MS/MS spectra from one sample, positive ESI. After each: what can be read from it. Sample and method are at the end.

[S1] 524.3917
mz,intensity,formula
437.3239,100,C24H46NaO5+ (C4H9NO lost)
524.3918,50,C28H55NNaO6+ (precursor)
421.3279,14,C24H46NaO4+ (C4H9NO2 lost)
93.0546,5,C3H9O3+
75.0444,4,
104.0587,2,
Call: Ion formula probably C28H55NNaO6+. A better scan would help confirm this. Eluted at 6.1 min.

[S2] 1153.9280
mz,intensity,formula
379.3938,100,C26H51O+
97.1013,66,C7H13+
83.0858,44,C6H11+
111.1169,38,C8H15+
81.0703,36,C6H9+
95.0854,35,C7H11+
109.1013,32,C8H13+
125.1327,20,C9H17+
415.4148,20,C26H55O3+
123.1166,18,C9H15+
361.3834,18,C26H49+
137.1326,13,C10H17+
957.2944,8,
1033.9022,8,
482.4368,7,
152.9684,7,
1004.6813,7,
859.1524,7,
311.8246,7,
102.9051,7,
231.7847,7,
146.9410,6,
Call: Ion formula probably C64H129O16+. Eluted at 6.1 min.
Possible structures for C32H64O8 [2M+H]+ (probability): 0.30 CC(O)CCCCCCCCCCCCCCCCCCCCCC(O)CCOC1OC(CO)C(O)C(O)C1O; 0.70 something else

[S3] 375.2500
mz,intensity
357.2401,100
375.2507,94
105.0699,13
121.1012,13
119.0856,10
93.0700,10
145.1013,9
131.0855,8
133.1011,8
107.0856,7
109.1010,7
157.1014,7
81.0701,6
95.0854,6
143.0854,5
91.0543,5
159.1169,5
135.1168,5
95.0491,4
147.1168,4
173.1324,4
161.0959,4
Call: Mass differences fit H2O to 357.2401. Formula candidates: C18H35N2O6+ (score 0.84, explains 100%); C21H36NaO4+ (score 0.10, explains 100%). The first would be C18H34N2O6 as [M+H]+. Assuming C18H35N2O6+: assigned ions: 357.2401 C18H33N2O5+, 159.1169 C12H15+, 157.1014 C12H13+, 147.1168 C11H15+, 145.1013 C11H13+, 143.0854 C11H11+, 135.1168 C10H15+, 133.1011 C10H13+, 131.0855 C10H11+, 121.1012 C9H13+, 119.0856 C9H11+, 109.1010 C8H13+, 107.0856 C8H11+, 105.0699 C8H9+, 95.0854 C7H11+, 95.0491 C6H7O+, 93.0700 C7H9+, 91.0543 C7H7+, 81.0701 C6H9+. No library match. Eluted at 6.2 min.

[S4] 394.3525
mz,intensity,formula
89.0598,100,
195.1227,60,C8H19O5+ (C13H29N lost)
133.0859,47,
377.3262,35,C21H45O5+ (NH3 lost)
85.1013,17,C6H13+
93.0700,10,C7H9+
119.0854,9,C9H11+
177.1124,8,
107.0703,8,C4H11O3+
105.0700,7,C8H9+
151.0965,7,C6H15O4+
157.1012,7,
95.0492,6,C6H7O+
159.1167,6,C12H15+
133.1016,6,C10H13+
81.0701,6,C6H9+
146.1046,5,
145.1013,5,C11H13+
95.0855,5,C7H11+
107.0856,5,C8H11+
160.1208,4,
120.0890,4,
Call: Likely formula C21H44O5 ([M+NH4]+, ion C21H48NO5+). Eluted at 6.2 min.
Possible structures for C21H44O5 [M+NH4]+ (probability): 0.13 2-[2-[2-(2-tridecoxyethoxy)ethoxy]ethoxy]ethanol, CCCCCCCCCCCCCOCCOCCOCCOCCO; 0.06 2-[2-[2-(2-tridecan-7-yloxyethoxy)ethoxy]ethoxy]ethanol, CCCCCCC(CCCCCC)OCCOCCOCCOCCO; 0.04 CCCCCCCCCCCC(C)OCCOCCOCCOCCO (in silico); 0.77 something else

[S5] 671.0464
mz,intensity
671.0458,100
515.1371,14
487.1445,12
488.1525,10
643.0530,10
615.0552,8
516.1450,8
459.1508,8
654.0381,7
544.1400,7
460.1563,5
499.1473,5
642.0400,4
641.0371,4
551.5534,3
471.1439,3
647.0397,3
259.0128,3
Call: Mass differences fit CO to 643.0530, CH2O to 641.0371. No confident formula. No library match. Eluted at 6.2 min.

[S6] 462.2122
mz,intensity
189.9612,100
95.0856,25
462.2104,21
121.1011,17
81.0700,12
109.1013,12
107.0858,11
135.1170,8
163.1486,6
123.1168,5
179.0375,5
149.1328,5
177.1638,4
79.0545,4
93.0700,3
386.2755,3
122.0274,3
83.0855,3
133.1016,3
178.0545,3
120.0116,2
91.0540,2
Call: Formula candidates: C24H32NO8+ (score 0.72, explains 84%). The first would be C24H28O8 as [M+NH4]+. Assuming C24H32NO8+: fragments: 189.9612 C4NO8+, 177.1638 C13H21+, 163.1486 C12H19+, 149.1328 C11H17+, 135.1170 C10H15+, 123.1168 C9H15+, 121.1011 C9H13+, 109.1013 C8H13+, 107.0858 C8H11+, 95.0856 C7H11+, 81.0700 C6H9+. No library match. Eluted at 6.3 min.

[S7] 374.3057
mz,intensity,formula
121.0649,100,C8H9O+
374.3055,30,C24H40NO2+ (precursor)
138.0914,26,C8H12NO+
93.0700,4,
83.0857,2,
Call: Likely formula C24H39NO2 ([M+H]+, ion C24H40NO2+). Eluted at 6.3 min.

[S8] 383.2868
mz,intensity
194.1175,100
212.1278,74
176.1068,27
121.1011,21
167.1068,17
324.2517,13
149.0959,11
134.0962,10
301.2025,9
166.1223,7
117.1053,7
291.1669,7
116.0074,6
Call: By mass alone: 149.0959 C10H13O+, 134.0962 C9H12N+, 121.1011 C9H13+. No confident formula. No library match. Eluted at 6.4 min.

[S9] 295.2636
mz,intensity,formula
245.2263,100,C18H29+ (CH6O2 lost)
263.2368,87,C18H31O+ (CH4O lost)
95.0856,83,C7H11+
97.1013,75,C7H13+ (C12H22O2 lost)
81.0701,74,C6H9+
83.0857,68,C6H11+
109.1013,52,C8H13+ (C11H22O2 lost)
135.1168,38,C10H15+ (C9H20O2 lost)
123.1168,37,C9H15+ (C10H20O2 lost)
90.9766,37,
121.1013,37,C9H13+ (C10H22O2 lost)
133.1013,37,C10H13+ (C9H22O2 lost)
149.1327,36,C11H17+ (C8H18O2 lost)
161.1323,35,C12H17+ (C7H18O2 lost)
147.1169,33,C11H15+ (C8H20O2 lost)
107.0856,30,C8H11+ (C11H24O2 lost)
175.1480,28,
163.1481,27,C12H19+ (C7H16O2 lost)
111.1168,27,C8H15+ (C11H20O2 lost)
93.0699,27,C7H9+
119.0856,26,C9H11+ (C10H24O2 lost)
105.0699,21,C8H9+ (C11H26O2 lost)
Call: Likely formula C19H34O2 ([M+H]+, ion C19H35O2+). Eluted at 6.4 min.

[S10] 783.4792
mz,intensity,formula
201.0733,100,C7H14NaO5+
605.3967,67,C40H54NaO3+ (C7H14O5 lost)
783.4788,37,C47H68NaO8+ (precursor)
119.0854,13,C9H11+
145.1013,10,C11H13+
133.1013,9,C10H13+
107.0855,8,C8H11+
157.1015,8,C12H13+
171.1175,8,C13H15+
109.1011,7,C8H13+
93.0701,6,C7H9+
185.1324,6,C14H17+
183.1166,6,C14H15+
91.0544,5,C7H7+
499.3145,5,
147.1163,5,C11H15+
209.1322,4,C16H17+
546.7203,4,
340.3235,4,
121.1011,4,C9H13+
263.1819,4,
320.3741,4,
Call: Likely formula C47H68O8 ([M+Na]+, ion C47H68NaO8+). Eluted at 6.4 min.

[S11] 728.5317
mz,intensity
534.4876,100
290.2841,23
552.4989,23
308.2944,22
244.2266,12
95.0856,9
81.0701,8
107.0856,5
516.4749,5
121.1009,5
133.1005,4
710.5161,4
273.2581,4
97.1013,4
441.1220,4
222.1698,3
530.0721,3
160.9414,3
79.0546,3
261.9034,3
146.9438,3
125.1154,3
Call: Mass differences fit C6H8O6 to 552.4989. Formula candidates: C40H74NO10+ (score 0.78, explains 84%). Assuming C40H74NO10+: assigned ions: 552.4989 C34H66NO4+, 534.4876 C34H64NO3+, 308.2944 C20H38NO+, 290.2841 C20H36N+, 273.2581 C20H33+, 244.2266 C14H30NO2+, 133.1005 C10H13+, 121.1009 C9H13+, 107.0856 C8H11+, 95.0856 C7H11+, 81.0701 C6H9+. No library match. Eluted at 6.5 min.

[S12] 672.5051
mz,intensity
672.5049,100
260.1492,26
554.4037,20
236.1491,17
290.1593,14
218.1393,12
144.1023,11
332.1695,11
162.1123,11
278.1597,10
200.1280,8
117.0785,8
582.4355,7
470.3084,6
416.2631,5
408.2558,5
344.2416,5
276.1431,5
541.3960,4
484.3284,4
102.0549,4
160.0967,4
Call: Formula candidates: C37H70NO9+ (score 0.68, explains 89%). Assuming C37H70NO9+: fragment formulas: 582.4355 C33H60NO7+, 554.4037 C31H56NO7+, 484.3284 C26H46NO7+, 416.2631 C21H38NO7+, 332.1695 C15H26NO7+, 290.1593 C13H24NO6+, 278.1597 C12H24NO6+, 276.1431 C12H22NO6+, 260.1492 C12H22NO5+, 236.1491 C10H22NO5+, 218.1393 C10H20NO4+, 200.1280 C10H18NO3+, 162.1123 C7H16NO3+, 160.0967 C7H14NO3+. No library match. Eluted at 6.7 min.

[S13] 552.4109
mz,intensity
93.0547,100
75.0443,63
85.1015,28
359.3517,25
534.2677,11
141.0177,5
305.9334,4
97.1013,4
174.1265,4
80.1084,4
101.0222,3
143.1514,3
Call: Formula candidates: C28H58NO9+ (score 0.81, explains 72%). Assuming C28H58NO9+: fragments: 359.3517 C22H47O3+, 141.0177 C6H5O4+, 93.0547 C3H9O3+, 85.1015 C6H13+, 75.0443 C3H7O2+. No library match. Eluted at 7.0 min.

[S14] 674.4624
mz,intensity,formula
267.1228,100,C14H19O5+
323.1852,90,C18H27O5+
415.1749,39,
527.2999,35,
471.2375,27,
163.1118,25,C11H15O+
433.1854,20,C23H29O8+
489.2484,16,C27H37O8+ (C12H27N lost)
219.1744,15,C15H23O+
107.0489,12,C7H7O+ hydroxybenzyl
83.0494,9,C5H7O+
149.0593,7,C9H9O2+
161.0809,5,C7H13O4+
159.0807,4,
545.3129,4,
379.2471,3,
583.3627,3,
101.0597,3,
205.1217,2,
365.1970,2,
483.9235,2,
Call: Likely CC(C)(C)c1cc(CCC(=O)OCC(CO)(CO)COC(=O)CCc2cc(C(C)(C)C)c(O)c(C(C)(C)C)c2)cc(C(C)(C)C)c1O (C39H60O8, [M+NH4]+). Eluted at 7.0 min.
Possible structures for C39H60O8 [M+NH4]+ (probability): 0.77 CC(C)(C)c1cc(CCC(=O)OCC(CO)(CO)COC(=O)CCc2cc(C(C)(C)C)c(O)c(C(C)(C)C)c2)cc(C(C)(C)C)c1O; 0.23 something else

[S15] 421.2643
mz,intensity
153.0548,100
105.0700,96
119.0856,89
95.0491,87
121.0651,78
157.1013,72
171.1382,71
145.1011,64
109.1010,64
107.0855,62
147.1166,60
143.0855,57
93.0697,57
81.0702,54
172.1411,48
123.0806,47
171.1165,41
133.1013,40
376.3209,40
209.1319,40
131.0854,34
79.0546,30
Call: By mass alone: 171.1382 C10H19O2+, 171.1165 C13H15+, 157.1013 C12H13+, 153.0548 C8H9O3+, 147.1166 C11H15+, 145.1011 C11H13+, 143.0855 C11H11+, 133.1013 C10H13+, 131.0854 C10H11+, 123.0806 C8H11O+, 121.0651 C8H9O+, 119.0856 C9H11+, 109.1010 C8H13+, 107.0855 C8H11+, 105.0700 C8H9+, 95.0491 C6H7O+, 93.0697 C7H9+, 81.0702 C6H9+, 79.0546 C6H7+. No confident formula. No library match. Eluted at 7.1 min.

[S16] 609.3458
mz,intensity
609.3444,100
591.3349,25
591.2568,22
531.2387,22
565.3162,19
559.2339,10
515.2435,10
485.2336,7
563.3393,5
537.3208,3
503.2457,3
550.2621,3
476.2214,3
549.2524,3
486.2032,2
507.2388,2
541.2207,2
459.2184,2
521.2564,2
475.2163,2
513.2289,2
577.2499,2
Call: Mass differences fit H2O to 591.3349, CH2O2 to 563.3393. No confident formula. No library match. Eluted at 7.1 min.

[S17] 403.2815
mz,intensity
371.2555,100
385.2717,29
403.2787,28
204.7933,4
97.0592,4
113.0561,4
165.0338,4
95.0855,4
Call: Mass differences fit H2O to 385.2717, CH4O to 371.2555. Formula candidates: C23H40NaO4+ (score 0.28, explains 76%). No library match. Eluted at 7.1 min.

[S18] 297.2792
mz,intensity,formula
247.2422,100,C18H31+ (CH6O2 lost)
135.1168,88,C10H15+ (C9H22O2 lost)
97.1012,82,C7H13+
83.0856,81,C6H11+
95.0855,76,C7H11+
121.1012,68,C9H13+ (C10H24O2 lost)
81.0701,64,C6H9+
265.2526,61,C18H33O+ (CH4O lost)
149.1328,51,C11H17+ (C8H20O2 lost)
107.0855,44,C8H11+ (C11H26O2 lost)
93.0698,41,C7H9+
163.1486,41,C12H19+ (C7H18O2 lost)
109.1011,36,C8H13+ (C11H24O2 lost)
111.1169,33,C8H15+ (C11H22O2 lost)
97.0649,32,C6H9O+
123.1167,26,C9H15+ (C10H22O2 lost)
177.1636,24,
85.1013,24,C6H13+
111.0804,22,C7H11O+ (C12H26O lost)
79.0544,20,C6H7+
191.1797,18,
125.0961,14,C8H13O+ (C11H24O lost)
Call: Likely formula C19H36O2 ([M+H]+, ion C19H37O2+). Eluted at 7.1 min.

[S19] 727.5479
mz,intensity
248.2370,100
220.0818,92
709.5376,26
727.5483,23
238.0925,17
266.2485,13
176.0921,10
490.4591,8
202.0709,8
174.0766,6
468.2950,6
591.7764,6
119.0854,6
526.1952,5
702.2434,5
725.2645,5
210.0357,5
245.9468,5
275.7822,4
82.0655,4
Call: Mass differences fit H2O to 709.5376. By mass alone: 119.0854 C9H11+. No confident formula. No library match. Eluted at 7.2 min.

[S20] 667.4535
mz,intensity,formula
667.4541,100,C39H64NaO7+ (precursor)
373.2350,13,C21H34NaO4+
317.2080,10,C18H30NaO3+
648.2150,3,
93.0697,2,C7H9+
95.0851,2,C7H11+
Call: Ion formula probably C39H64NaO7+. Eluted at 7.6 min.
Possible structures for C39H64O7 [M+Na]+ (probability): 0.35 DG(9D3/9D3/0:0), CCCc1oc(CCCCCCCCC(=O)OCC(CO)OC(=O)CCCCCCCCc2oc(CCC)c(C)c2C)c(C)c1C; 0.65 something else

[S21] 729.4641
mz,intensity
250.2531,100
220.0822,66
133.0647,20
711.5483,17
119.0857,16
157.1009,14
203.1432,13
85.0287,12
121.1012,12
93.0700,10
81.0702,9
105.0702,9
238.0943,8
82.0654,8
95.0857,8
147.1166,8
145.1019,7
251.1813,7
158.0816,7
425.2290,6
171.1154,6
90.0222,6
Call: Ion formula probably C46H63O7+. The selected precursor is its M+2 isotope peak. Eluted at 7.6 min.

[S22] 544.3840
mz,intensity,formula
225.0759,100,C11H13O5+
207.0652,22,C11H11O4+
179.0704,15,C10H11O3+
161.0599,13,C10H9O2+
197.0813,11,C10H13O4+
189.0549,10,C11H9O3+
243.0861,8,C11H15O6+
151.0751,7,C9H11O2+
133.0649,7,C9H9O+
Call: Likely formula C29H50O8 ([M+NH4]+, ion C29H54NO8+). This ion alone may not settle the call. Eluted at 7.6 min.

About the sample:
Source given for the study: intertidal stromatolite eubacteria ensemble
Instrument: Q Exactive
Preparation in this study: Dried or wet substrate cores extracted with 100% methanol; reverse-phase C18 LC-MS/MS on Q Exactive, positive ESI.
Material: stromatolite substrate core
Method: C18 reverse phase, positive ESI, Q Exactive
Setting: Lower of pool
Core depth: top
Time: day 2
Extract: methanol (100%)
Data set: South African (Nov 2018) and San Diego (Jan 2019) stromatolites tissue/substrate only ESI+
